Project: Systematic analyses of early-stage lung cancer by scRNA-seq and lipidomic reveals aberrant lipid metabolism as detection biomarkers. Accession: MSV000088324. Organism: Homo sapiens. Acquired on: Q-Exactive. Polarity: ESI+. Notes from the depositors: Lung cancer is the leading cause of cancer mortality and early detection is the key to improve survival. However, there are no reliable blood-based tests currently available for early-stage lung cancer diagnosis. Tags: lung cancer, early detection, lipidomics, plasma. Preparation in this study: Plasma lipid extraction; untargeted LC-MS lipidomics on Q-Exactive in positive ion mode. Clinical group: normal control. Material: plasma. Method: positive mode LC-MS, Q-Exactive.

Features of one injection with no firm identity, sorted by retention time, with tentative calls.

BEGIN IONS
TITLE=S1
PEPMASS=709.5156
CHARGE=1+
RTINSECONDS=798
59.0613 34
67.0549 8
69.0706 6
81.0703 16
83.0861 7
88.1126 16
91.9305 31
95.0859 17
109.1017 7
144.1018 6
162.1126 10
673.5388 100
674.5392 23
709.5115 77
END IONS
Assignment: Best ion formula, uncertain: C39H75NaO7P+. This ion alone may not settle the call. Some main peaks are unassigned, so the spectrum may be mixed.

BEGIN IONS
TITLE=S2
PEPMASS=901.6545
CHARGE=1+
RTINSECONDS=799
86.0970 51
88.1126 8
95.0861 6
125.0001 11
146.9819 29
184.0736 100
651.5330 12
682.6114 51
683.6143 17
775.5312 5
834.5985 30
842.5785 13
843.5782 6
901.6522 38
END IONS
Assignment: By mass alone: 95.0861 C7H11+, 88.1126 C5H14N+, 86.0970 C5H12N+. No formula scored well. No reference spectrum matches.

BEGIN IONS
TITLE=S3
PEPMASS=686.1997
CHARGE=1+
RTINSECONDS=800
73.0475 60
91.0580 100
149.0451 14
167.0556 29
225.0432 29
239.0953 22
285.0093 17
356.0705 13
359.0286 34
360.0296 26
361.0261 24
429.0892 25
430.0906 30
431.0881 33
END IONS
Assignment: Reads as siloxane background ion. (p = 0.95)

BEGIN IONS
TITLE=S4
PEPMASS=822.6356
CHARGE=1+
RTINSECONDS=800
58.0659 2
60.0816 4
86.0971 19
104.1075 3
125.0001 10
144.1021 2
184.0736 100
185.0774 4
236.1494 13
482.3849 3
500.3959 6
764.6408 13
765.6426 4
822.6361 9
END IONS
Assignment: Likely the lipid PC O-40:5 (C48H88NO7P, [M+H]+). (p = 0.87).
Peaks: 60.0816 C3H10N+; 86.0971 C5H12N+; 125.0001 C2H6O4P+; 822.6361 precursor

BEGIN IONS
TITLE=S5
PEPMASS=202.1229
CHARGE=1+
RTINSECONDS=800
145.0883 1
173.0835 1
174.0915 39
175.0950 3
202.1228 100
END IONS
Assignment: Tentatively 6-ethoxy-2,4-dimethylquinoline, CCOc1ccc2nc(C)cc(C)c2c1 (C13H15NO, [M+H]+). Likely class: Quinolines and derivatives. (p = 0.67).
Structure candidates for C13H15NO [M+H]+, most likely first: 6-ethoxy-2,4-dimethylquinoline, CCOc1ccc2nc(C)cc(C)c2c1 (0.67); none of these (0.33)
Peaks: 174.0915 C11H12NO+ loss of C2H4; 202.1228 precursor

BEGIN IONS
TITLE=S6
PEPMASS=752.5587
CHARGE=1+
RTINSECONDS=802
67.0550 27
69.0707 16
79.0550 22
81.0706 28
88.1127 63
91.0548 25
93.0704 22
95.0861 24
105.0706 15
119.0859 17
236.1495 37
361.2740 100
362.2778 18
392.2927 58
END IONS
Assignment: Tentatively the lipid PE O-38:5 (C43H78NO7P, [M+H]+). (p = 0.53).
Peaks: 67.0550 C5H7+; 69.0707 C5H9+; 79.0550 C6H7+; 81.0706 C6H9+; 88.1127 C5H14N+; 91.0548 C7H7+; 93.0704 C7H9+; 95.0861 C7H11+; 105.0706 C8H9+; 119.0859 C9H11+; 361.2740 C23H37O3+; 392.2927 C20H43NO4P+

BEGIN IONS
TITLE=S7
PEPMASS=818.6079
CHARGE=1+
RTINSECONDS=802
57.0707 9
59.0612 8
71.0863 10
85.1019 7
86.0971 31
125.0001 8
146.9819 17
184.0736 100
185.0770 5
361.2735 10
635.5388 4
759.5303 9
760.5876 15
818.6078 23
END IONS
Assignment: Tentatively the lipid PC O-40:7 (C48H84NO7P, [M+H]+). A better scan would help confirm this. (p = 0.69).
Peaks: 57.0707 C4H9+; 71.0863 C5H11+; 85.1019 C6H13+; 86.0971 C5H12N+; 125.0001 C2H6O4P+; 361.2735 C23H37O3+; 759.5303 C45H76O7P+ loss of C3H9N; 818.6078 precursor

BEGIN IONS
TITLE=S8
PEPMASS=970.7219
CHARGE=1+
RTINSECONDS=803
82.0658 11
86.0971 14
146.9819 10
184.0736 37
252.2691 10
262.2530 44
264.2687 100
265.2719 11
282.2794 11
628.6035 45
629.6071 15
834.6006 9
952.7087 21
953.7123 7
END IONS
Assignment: By mass alone: 86.0971 C5H12N+, 82.0658 C5H8N+. No formula scored well. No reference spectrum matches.

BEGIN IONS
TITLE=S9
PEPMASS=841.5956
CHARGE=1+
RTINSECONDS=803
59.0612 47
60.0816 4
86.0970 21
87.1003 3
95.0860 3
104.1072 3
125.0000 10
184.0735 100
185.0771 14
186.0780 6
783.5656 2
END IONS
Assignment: By mass alone: 86.0970 C5H12N+, 59.0612 C2H7N2+. No formula scored well. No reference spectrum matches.

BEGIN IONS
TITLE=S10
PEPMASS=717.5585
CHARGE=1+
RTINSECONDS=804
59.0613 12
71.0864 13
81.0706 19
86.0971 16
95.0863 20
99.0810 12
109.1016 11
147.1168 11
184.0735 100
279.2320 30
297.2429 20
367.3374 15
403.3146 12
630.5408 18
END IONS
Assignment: By mass alone: 109.1016 C8H13+, 95.0863 C7H11+, 86.0971 C5H12N+, 81.0706 C6H9+, 71.0864 C5H11+, 59.0613 C2H7N2+. No formula scored well. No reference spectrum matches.

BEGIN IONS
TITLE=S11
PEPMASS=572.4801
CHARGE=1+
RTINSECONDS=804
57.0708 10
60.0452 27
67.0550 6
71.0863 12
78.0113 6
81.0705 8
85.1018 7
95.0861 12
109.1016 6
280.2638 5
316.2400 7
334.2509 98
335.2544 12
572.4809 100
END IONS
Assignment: By mass alone: 109.1016 C8H13+, 95.0861 C7H11+, 85.1018 C6H13+, 81.0705 C6H9+, 71.0863 C5H11+, 67.0550 C5H7+, 60.0452 C2H6NO+, 57.0708 C4H9+. Ranked ion formulas (unconfirmed): C33H67NO4P+ (score 0.24, explains 94%). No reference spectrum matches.

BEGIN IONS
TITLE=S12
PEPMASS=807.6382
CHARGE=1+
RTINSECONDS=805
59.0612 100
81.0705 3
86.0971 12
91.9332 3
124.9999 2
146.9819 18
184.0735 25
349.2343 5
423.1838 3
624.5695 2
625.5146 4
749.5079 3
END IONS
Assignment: C45H89N2NaO6P+; most likely C45H89N2O6P as [M+Na]+. No structure assigned. (p = 0.71).
Peaks: 59.0612 C2H7N2+; 86.0971 C5H12N+

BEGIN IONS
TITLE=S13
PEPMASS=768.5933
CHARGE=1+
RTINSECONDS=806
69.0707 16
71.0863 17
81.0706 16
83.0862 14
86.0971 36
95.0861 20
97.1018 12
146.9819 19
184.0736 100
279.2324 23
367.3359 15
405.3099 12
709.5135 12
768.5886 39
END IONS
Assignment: Best ion formula, uncertain: C44H83NO7P+. Likely class: Glycerophospholipids. A better scan would help confirm this. (p = 0.90).
Peaks: 69.0707 C5H9+; 71.0863 C5H11+; 81.0706 C6H9+; 83.0862 C6H11+; 86.0971 C5H12N+; 95.0861 C7H11+; 97.1018 C7H13+; 279.2324 C18H31O2+; 367.3359 C27H43+; 768.5886 precursor

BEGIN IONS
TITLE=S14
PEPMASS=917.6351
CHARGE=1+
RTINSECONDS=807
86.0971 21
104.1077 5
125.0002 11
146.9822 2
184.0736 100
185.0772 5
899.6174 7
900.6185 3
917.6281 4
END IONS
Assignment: By mass alone: 104.1077 C5H14NO+, 86.0971 C5H12N+. No formula scored well. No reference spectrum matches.

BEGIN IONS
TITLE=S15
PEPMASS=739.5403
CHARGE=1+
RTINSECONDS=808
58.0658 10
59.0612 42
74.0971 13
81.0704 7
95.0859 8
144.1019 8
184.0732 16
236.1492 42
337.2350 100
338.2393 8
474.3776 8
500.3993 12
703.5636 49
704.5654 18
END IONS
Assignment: Precursor loses HCl to 703.5636. By mass alone: 95.0859 C7H11+, 81.0704 C6H9+, 74.0971 C4H12N+, 59.0612 C2H7N2+, 58.0658 C3H8N+. No formula scored well. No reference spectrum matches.
